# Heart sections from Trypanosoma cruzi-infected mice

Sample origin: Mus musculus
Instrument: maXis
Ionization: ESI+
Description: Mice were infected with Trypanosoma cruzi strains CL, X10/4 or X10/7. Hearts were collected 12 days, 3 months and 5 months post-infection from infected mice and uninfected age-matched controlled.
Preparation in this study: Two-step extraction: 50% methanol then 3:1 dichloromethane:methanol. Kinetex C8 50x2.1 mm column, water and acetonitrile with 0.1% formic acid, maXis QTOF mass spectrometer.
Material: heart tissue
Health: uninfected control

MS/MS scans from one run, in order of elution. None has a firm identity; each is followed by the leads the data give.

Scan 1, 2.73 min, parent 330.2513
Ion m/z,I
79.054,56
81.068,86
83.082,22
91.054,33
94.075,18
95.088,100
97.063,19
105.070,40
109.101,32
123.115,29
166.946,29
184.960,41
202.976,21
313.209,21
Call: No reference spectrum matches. No confident formula. Low-mass fragments fit 105.070 C8H9+, 91.054 C7H7+, 79.054 C6H7+. Commonly read as 91.054 (benzyl or tropylium), though other structures fit.

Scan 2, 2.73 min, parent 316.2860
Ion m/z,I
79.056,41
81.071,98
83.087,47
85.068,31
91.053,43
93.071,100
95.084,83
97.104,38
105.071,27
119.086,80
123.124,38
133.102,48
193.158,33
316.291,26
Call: Ion formula C18H38NO3+; adduct and structure open. Much of the strong signal is not assigned to this ion.

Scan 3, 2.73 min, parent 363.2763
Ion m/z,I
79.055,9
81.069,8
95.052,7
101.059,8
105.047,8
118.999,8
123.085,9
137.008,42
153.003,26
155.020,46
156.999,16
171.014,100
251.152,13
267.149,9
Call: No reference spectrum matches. No confident formula. Low-mass fragments fit 81.069 C6H9+.

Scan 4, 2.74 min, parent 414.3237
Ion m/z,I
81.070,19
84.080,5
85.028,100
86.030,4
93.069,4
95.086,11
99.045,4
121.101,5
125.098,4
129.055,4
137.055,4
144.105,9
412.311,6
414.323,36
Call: Best ion formula, uncertain: C23H44NO5+. (p = 0.87)

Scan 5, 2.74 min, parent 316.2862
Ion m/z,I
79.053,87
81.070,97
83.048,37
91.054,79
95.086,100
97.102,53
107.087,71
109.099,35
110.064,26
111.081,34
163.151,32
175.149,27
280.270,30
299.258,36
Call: Best ion formula, uncertain: C18H38NO3+.

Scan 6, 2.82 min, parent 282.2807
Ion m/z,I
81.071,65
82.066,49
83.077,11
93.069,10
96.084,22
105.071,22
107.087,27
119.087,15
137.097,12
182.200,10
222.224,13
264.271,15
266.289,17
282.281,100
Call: Ion formula C18H36NO+; adduct and structure open. A better scan would help confirm this.

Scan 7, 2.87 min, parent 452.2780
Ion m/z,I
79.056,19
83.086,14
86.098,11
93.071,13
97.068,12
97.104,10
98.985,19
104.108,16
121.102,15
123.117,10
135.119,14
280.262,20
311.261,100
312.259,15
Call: Ion formula C21H43NO7P+; adduct and structure open.

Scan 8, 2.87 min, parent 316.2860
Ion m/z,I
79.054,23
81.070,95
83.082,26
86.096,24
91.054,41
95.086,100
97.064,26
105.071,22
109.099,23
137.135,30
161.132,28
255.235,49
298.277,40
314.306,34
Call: Best ion formula, uncertain: C18H38NO3+.

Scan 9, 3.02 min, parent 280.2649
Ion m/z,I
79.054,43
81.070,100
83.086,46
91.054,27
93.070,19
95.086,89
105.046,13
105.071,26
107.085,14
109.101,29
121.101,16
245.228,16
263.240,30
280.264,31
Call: Ion formula C18H34NO+; adduct and structure open. (p = 0.99)

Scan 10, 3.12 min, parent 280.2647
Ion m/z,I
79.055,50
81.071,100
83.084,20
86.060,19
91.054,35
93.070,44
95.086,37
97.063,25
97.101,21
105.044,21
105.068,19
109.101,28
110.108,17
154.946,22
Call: Tentatively the lipid FA 18:2 amide (C18H33NO, [M+H]+). (p = 0.56)

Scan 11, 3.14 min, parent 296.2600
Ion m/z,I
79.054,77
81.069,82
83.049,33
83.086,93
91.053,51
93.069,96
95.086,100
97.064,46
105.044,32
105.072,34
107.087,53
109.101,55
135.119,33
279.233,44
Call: Ion formula C18H34NO2+; adduct and structure open.

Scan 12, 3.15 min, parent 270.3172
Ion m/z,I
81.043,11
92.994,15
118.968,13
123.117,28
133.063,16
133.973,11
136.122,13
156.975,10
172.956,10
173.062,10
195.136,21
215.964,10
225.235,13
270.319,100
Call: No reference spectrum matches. No confident formula.

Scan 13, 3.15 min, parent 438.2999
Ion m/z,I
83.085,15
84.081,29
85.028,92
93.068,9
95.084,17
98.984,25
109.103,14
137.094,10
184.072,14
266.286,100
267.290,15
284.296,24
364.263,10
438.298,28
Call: Probably LPE O-16:1, C21H44NO6P, as [M+H]+. (p = 0.76)

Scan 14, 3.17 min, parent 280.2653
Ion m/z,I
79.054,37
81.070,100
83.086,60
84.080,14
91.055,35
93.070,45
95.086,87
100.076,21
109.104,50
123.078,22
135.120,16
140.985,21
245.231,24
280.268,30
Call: Ion formula C18H34NO+; adduct and structure open. (p = 0.99)

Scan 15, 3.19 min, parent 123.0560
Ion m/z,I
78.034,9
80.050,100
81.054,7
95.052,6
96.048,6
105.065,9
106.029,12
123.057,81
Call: Likely Nicotinamide, NC(=O)c1cccnc1 (C6H6N2O, [M+H]+). Likely class: Pyridines and derivatives. A better scan would help confirm this. (p = 0.80).
Structure candidates for C6H6N2O [M+H]+, most likely first: 0.80 Nicotinamide, NC(=O)c1cccnc1 | 0.20 not listed

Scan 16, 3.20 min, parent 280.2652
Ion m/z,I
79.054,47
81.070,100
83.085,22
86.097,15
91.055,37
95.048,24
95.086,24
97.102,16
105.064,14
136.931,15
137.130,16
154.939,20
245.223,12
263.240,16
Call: Best ion formula, uncertain: C18H34NO+. (p = 0.84)

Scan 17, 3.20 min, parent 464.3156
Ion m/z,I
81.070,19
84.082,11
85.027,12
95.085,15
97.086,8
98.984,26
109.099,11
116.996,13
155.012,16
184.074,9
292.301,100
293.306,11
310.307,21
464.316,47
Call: Tentatively the lipid LPE O-18:2 (C23H46NO6P, [M+H]+). (p = 0.68)

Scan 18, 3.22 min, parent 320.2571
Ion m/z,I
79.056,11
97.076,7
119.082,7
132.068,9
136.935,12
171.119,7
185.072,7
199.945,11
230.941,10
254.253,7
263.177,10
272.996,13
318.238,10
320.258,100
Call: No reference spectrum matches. No confident formula. Low-mass fragments fit 97.076 C5H9N2+.

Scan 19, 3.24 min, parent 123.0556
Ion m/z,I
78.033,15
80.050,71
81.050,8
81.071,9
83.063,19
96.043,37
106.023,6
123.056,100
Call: Likely Nicotinamide, NC(=O)c1cccnc1 (C6H6N2O, [M+H]+). Likely class: Pyridines and derivatives. A better scan would help confirm this. (p = 0.77).
Structure candidates for C6H6N2O [M+H]+, most likely first: 0.77 Nicotinamide, NC(=O)c1cccnc1 | 0.05 Isonicotinamide, NC(=O)c1ccncc1 | 0.18 not listed

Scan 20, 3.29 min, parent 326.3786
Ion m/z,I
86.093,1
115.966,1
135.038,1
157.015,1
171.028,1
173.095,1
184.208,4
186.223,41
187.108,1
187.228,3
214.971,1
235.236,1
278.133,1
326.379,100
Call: [M]+ of C22H48N; a weak lead is Didecyl-dimethylammonium, CCCCCCCCCC[N+](C)(C)CCCCCCCCCC or something close to it. Likely class: Organonitrogen compounds. A better scan would help confirm this. (p = 0.52).
Structure candidates for C22H48N [M]+, most likely first: 0.52 Didecyl-dimethylammonium, CCCCCCCCCC[N+](C)(C)CCCCCCCCCC | 0.48 not listed

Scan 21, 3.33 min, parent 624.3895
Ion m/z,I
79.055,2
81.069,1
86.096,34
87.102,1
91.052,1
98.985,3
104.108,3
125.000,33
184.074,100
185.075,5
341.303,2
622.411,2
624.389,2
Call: Tentatively the lipid PC 22:1;O2 (C30H58NO10P, [M+H]+). (p = 0.94)

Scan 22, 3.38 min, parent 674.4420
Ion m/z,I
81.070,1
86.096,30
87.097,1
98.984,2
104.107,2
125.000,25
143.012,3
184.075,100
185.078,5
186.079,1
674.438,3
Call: Best ion formula, uncertain: C35H65NO9P+. Likely class: Glycerophospholipids. (p = 0.90)

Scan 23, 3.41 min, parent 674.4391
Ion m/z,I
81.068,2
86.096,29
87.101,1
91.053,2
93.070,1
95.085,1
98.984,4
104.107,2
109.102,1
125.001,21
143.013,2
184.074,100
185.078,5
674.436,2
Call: Best ion formula, uncertain: C35H65NO9P+. Likely class: Glycerophospholipids. (p = 0.90)

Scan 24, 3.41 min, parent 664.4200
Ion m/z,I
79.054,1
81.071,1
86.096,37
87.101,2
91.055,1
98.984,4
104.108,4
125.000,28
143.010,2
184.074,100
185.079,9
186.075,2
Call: Best ion formula, uncertain: C33H63NO10P+.

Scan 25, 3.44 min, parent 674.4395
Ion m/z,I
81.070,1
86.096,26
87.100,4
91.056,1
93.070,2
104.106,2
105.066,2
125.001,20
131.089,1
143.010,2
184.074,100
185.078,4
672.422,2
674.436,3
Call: Best ion formula, uncertain: C35H65NO9P+. Likely class: Glycerophospholipids. (p = 0.90)

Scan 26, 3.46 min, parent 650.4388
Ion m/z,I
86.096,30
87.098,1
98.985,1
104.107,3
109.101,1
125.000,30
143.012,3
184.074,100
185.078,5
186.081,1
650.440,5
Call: Probably PC 25:1;O, C33H65NO9P, as [M]+. (p = 0.70)

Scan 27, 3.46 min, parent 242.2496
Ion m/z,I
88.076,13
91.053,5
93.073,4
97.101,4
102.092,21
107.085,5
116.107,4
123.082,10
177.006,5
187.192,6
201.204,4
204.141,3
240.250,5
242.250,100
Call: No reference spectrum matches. No confident formula. Low-mass fragments fit 102.092 C5H12NO+, 88.076 C4H10NO+.

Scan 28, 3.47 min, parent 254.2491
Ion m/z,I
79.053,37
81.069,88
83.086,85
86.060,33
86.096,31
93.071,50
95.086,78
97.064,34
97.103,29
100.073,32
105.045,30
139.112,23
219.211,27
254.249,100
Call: C16H32NO+; most likely C16H31NO as [M+H]+. No structure assigned. (p = 0.72)

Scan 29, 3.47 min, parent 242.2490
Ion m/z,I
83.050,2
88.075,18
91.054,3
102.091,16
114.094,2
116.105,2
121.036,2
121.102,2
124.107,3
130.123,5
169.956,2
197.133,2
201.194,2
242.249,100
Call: Best ion formula, uncertain: C15H32NO+. A better scan would help confirm this.
